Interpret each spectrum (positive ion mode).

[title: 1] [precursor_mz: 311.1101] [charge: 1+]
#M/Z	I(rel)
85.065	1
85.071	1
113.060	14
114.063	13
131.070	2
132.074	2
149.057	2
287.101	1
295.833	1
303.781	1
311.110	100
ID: Neutral losses: C6H10O5 to 149.057. Fragments with one fitting formula: 131.070 C6H11O3+, 113.060 C6H9O2+, 85.065 C5H9O+. No confident formula. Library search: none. tR 1.6 min.

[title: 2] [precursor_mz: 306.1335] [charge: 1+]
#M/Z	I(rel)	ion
87.045	18	C4H7O2+
160.075	5	C10H10NO+
188.070	13	C11H10NO2+
189.078	3
205.073	4
215.032	4
220.097	52	C12H14NO3+ (loss of C4H6O2)
247.057	17
265.067	9
274.107	2	C15H16NO4+ (loss of CH4O)
275.115	6	C15H17NO4+•
276.087	3	C14H14NO5+ (loss of C2H6)
276.122	2
291.110	3
306.133	100	C16H20NO5+ (precursor)
ID: Best ion formula, uncertain: C16H20NO5+. Another ion of the same compound would help confirm this. tR 2.4 min.

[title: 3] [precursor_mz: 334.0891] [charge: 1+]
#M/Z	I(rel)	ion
84.081	2	C5H10N+
110.097	2	C7H12N+
112.112	17	C7H14N+
129.139	3
172.036	2	C8H7NNaO2+
214.086	3	C13H12NO2+
216.102	2	C13H14NO2+
231.113	2
246.112	27
249.123	4
263.140	7
285.160	2
317.187	7
334.089	100	C14H17NNaO7+ (precursor)
ID: Best ion formula, uncertain: C14H17NNaO7+. Another ion of the same compound would help confirm this. tR 2.6 min.

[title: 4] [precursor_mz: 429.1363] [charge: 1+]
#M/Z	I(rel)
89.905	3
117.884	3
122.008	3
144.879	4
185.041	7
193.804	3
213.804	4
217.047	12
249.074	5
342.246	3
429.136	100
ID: Best ion formula, uncertain: C17H26NaO11+. tR 2.6 min.

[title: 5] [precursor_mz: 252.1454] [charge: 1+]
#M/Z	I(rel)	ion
124.953	8
130.967	4
136.062	98	C5H6N5+
210.950	5
234.135	50	C11H16N5O+ (loss of H2O)
252.145	100	C11H18N5O2+ (precursor)
ID: C11H18N5O2+; most likely C11H17N5O2 as [M+H]+. No structure assigned. tR 2.6 min.

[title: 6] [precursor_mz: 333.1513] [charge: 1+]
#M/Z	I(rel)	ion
90.977	4
95.086	7	C7H11+
96.961	3
107.086	4	C8H11+
121.021	3
135.117	7	C10H15+
137.059	18	C8H9O2+
146.022	4
153.128	11	C10H17O+
167.070	21	C9H11O3+
227.936	3
288.098	4
333.152	100	C13H26NaO8+ (precursor)
ID: Best ion formula, uncertain: C13H26NaO8+. Another ion of the same compound would help confirm this. tR 2.7 min.

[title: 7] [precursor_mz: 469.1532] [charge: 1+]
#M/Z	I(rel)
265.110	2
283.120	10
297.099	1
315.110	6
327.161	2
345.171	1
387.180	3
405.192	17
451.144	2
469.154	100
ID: Candidate ion formulas, none certain: C23H25N4O5S+ (score 0.34, explains 100%). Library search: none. tR 2.8 min.

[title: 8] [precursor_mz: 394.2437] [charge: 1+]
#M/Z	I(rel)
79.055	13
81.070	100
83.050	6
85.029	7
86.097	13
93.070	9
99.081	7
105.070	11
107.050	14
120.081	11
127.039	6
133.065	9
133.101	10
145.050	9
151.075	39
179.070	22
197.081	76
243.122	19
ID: Fragments with one fitting formula: 145.050 C6H9O4+, 133.101 C10H13+, 127.039 C6H7O3+, 120.081 C8H10N+, 107.050 C7H7O+, 105.070 C8H9+, 93.070 C7H9+, 85.029 C4H5O2+. No confident formula. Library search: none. tR 2.8 min.

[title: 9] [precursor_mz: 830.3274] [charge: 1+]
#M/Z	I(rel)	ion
149.060	4	C9H9O2+
177.054	17	C10H9O3+
195.065	10	C10H11O4+
209.081	100	C11H13O4+
ID: C34H56NO22+; most likely C17H26O11 as [2M+NH4]+. No structure assigned. Another ion of the same compound would help confirm this. tR 2.8 min.

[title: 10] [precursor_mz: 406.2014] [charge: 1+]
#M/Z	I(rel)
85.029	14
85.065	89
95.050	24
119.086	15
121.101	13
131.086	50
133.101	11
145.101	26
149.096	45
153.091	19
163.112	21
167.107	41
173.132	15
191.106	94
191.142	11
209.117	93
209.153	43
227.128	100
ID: Candidate ion formulas, none certain: C25H28NO4+ (score 0.86, explains 91%). Under C25H28NO4+: main product ions: 227.128 C12H19O4+, 209.153 C13H21O2+, 209.117 C12H17O3+, 191.142 C13H19O+, 191.106 C12H15O2+, 173.132 C13H17+, 167.107 C10H15O2+, 163.112 C11H15O+, 153.091 C9H13O2+, 149.096 C10H13O+, 145.101 C11H13+, 133.101 C10H13+, 131.086 C10H11+, 121.101 C9H13+, 119.086 C9H11+, 95.050 C6H7O+, 85.065 C5H9O+, 85.029 C4H5O2+. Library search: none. tR 3.0 min.

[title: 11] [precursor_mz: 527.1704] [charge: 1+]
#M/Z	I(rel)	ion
79.055	3	C6H7+
81.070	7	C6H9+
85.029	8	C4H5O2+
85.065	4	C5H9O+
93.070	21	C7H9+
95.086	11	C7H11+
97.065	39	C6H9O+
99.081	11	C6H11O+
107.086	21	C8H11+
109.101	9	C8H13+
127.039	4	C6H7O3+
135.117	21	C10H15+
141.018	8	C6H5O4+
145.050	5	C6H9O4+
153.127	32	C10H17O+
171.138	12	C10H19O2+
365.119	5
527.173	100	C22H32NaO13+ (precursor)
ID: Best ion formula, uncertain: C22H32NaO13+. tR 3.0 min.

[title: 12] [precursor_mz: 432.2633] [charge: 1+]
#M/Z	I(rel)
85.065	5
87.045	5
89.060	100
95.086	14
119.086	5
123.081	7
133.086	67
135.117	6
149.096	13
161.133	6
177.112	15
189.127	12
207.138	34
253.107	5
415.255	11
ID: Fragments with one fitting formula: 161.133 C12H17+, 149.096 C10H13O+, 135.117 C10H15+, 133.086 C6H13O3+, 123.081 C8H11O+, 95.086 C7H11+, 89.060 C4H9O2+, 85.065 C5H9O+. Possible markers: 133.086 (polyethylene glycol unit), 89.060 (polyethylene glycol unit). No confident formula. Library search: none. tR 3.0 min.

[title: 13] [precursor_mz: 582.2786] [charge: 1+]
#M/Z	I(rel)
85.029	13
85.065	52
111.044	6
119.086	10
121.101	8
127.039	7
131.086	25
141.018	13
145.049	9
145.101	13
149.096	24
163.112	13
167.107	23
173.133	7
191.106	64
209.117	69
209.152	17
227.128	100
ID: Fragments with one fitting formula: 173.133 C13H17+, 163.112 C11H15O+, 149.096 C10H13O+, 145.101 C11H13+, 131.086 C10H11+, 127.039 C6H7O3+, 121.101 C9H13+, 119.086 C9H11+, 111.044 C6H7O2+, 85.065 C5H9O+, 85.029 C4H5O2+. No confident formula. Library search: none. tR 3.1 min.

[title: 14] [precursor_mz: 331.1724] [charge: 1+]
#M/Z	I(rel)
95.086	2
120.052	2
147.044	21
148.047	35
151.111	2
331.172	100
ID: Best ion formula, uncertain: C14H28NaO7+. Another ion of the same compound would help confirm this. tR 3.1 min.

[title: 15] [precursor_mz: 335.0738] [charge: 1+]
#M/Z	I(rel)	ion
119.049	7	C8H7O+
147.044	43	C9H7O2+
161.007	4	C3H6NaO6+
162.076	4
169.026	24	C9H6NaO2+
176.201	4
189.037	100	C5H10NaO6+
271.108	7
299.103	7
317.113	11
335.073	76	C14H16NaO8+ (precursor)
ID: Best ion formula, uncertain: C14H16NaO8+. tR 3.1 min.

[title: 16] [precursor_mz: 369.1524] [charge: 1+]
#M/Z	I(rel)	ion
94.033	2
119.024	2
133.065	3	C9H9O+
136.076	6
138.178	2
147.116	2	C11H15+
151.075	4	C9H11O2+
189.128	2	C13H17O+
191.104	10	C10H16NaO2+
201.037	10	C6H10NaO6+
205.075	2
207.063	3	C9H12NaO4+
207.099	2	C10H16NaO3+
207.137	4	C13H19O2+
213.128	4	C15H17O+
369.152	100	C16H26NaO8+ (precursor)
ID: Best ion formula, uncertain: C16H26NaO8+. This scan alone may not settle the call. tR 3.2 min.

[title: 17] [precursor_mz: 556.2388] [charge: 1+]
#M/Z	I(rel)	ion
85.029	12	C4H5O2+
91.055	10	C7H7+
119.049	33	C8H7O+
131.049	73	C9H7O+
133.029	10	C8H5O2+
137.060	100	C8H9O2+
147.044	16	C9H7O2+
151.075	19	C9H11O2+
161.060	41	C10H9O2+
163.075	82	C10H11O2+
175.075	30	C11H11O2+
179.070	15	C10H11O3+
187.075	12	C12H11O2+
195.065	20	C10H11O4+
217.086	10	C13H13O3+
309.113	17
311.128	11
341.140	10
ID: Tentatively COc1cc(C(OC2OC(CO)C(O)C(O)C2O)C(CO)Oc2ccc(C=CCO)cc2OC)ccc1O or a related isomer (C26H34O12, [M+NH4]+). tR 3.2 min.
Ranked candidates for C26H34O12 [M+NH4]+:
Citrusin A, COc1cc(C=CCO)ccc1OC(CO)C(O)c1ccc(OC2OC(CO)C(O)C(O)C2O)c(OC)c1, p=0.30
COc1ccc(C(OC2OC(CO)C(O)C(O)C2O)C(CO)Oc2ccc(C=CCO)cc2OC)cc1O, p=0.13
COc1cc(C(OC2OC(CO)C(O)C(O)C2O)C(CO)Oc2ccc(C=CCO)cc2OC)ccc1O, p=0.11
COc1cc(C(O)C(CO)Oc2ccc(C=CCOC3OC(CO)C(O)C(O)C3O)cc2OC)ccc1O, p=0.07
COc1cc(C(O)C(COC2OC(CO)C(O)C(O)C2O)Oc2ccc(C=CCO)cc2OC)ccc1O, p=0.07
none of these, p=0.32

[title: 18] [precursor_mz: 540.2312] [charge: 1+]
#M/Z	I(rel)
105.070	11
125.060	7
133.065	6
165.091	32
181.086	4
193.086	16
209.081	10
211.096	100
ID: Fragments with one fitting formula: 125.060 C7H9O2+, 105.070 C8H9+. No confident formula. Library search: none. tR 3.2 min.

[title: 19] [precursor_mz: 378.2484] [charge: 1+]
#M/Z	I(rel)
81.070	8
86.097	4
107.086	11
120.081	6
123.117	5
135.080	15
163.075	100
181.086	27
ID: Candidate ion formulas, none certain: C18H36NO7+ (score 0.83, explains 87%). If right, neutral C18H32O7, [M+NH4]+. Under C18H36NO7+: peaks explained: 181.086 C10H13O3+, 163.075 C10H11O2+, 135.080 C9H11O+, 123.117 C9H15+, 107.086 C8H11+, 81.070 C6H9+. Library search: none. tR 3.2 min.

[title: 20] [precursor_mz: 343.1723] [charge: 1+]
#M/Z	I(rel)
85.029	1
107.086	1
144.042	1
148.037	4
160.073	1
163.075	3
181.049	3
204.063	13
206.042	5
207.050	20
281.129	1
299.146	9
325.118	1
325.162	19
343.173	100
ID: Neutral losses: H2O to 325.162. Candidate ion formulas, none certain: C15H28NaO7+ (score 0.69, explains 81%). If right, neutral C15H28O7, [M+Na]+. Under C15H28NaO7+: main product ions: 325.162 C15H26NaO6+, 299.146 C13H24NaO6+, 207.050 C7H11O7+, 181.049 C9H9O4+, 163.075 C10H11O2+, 107.086 C8H11+, 85.029 C4H5O2+. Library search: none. tR 3.2 min.

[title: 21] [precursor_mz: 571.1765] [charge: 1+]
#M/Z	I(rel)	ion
164.144	6
173.058	9	C9H10NaO2+
191.071	11	C11H11O3+
193.087	11	C11H13O3+
211.096	7	C11H15O4+
217.048	16	C10H10NaO4+
249.112	9	C14H17O4+
255.060	11
333.165	6
345.186	7	C24H25O2+
361.089	23	C16H18NaO8+
571.177	100	C27H32NaO12+ (precursor)
ID: C27H32NaO12+; most likely C27H32O12 as [M+Na]+. No structure assigned. This scan alone may not settle the call. tR 3.3 min.

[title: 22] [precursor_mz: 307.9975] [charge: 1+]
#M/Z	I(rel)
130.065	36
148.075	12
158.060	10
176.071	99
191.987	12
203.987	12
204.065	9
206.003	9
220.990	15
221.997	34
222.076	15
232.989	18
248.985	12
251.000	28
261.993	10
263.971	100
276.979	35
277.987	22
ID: Neutral losses: CH2O to 277.987, C3H2O3 to 221.997. No confident formula. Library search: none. tR 3.3 min.

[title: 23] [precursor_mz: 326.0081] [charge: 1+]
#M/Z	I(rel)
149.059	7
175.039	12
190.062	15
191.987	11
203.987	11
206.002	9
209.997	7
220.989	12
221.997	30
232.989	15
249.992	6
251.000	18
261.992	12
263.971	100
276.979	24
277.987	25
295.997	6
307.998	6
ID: Reads as metal adduct ion. tR 3.3 min.

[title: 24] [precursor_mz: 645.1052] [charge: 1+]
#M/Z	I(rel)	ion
181.011	4	C6H6NaO5+
199.021	10	C6H8NaO6+
293.042	100	C15H10NaO5+
375.053	8	C12H16NaO12+
469.075	18	C21H18NaO11+
ID: Tentatively O=C(O)C1OC(Oc2cc3oc(-c4ccccc4)cc(=O)c3c(O)c2OC2OC(C(=O)O)C(O)C(O)C2O)C(O)C(O)C1O or a related isomer (C27H26O17, [M+Na]+). tR 3.3 min.

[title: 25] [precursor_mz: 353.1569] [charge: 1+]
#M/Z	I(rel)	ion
81.070	6	C6H9+
95.086	4	C7H11+
175.110	12	C10H16NaO+
191.070	3	C11H11O3+
191.142	4	C13H19O+
195.065	7	C10H11O4+
201.037	29	C6H10NaO6+
203.054	4
213.128	6	C15H17O+
231.138	4	C15H19O2+
235.028	5
236.031	9
254.042	3
263.056	5
265.039	3
266.041	6
281.067	4
353.157	100	C16H26NaO7+ (precursor)
ID: Best ion formula, uncertain: C16H26NaO7+. tR 3.4 min.

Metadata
Sample origin: Stachytarpheta cayennensis
MS platform: Q Exactive
This injection: material: plant; method: C18 reverse phase, positive mode, Q Exactive; extract: methanol-water (4:1); latitude and longitude as deposited: 21.63 N, 158.04 W
Data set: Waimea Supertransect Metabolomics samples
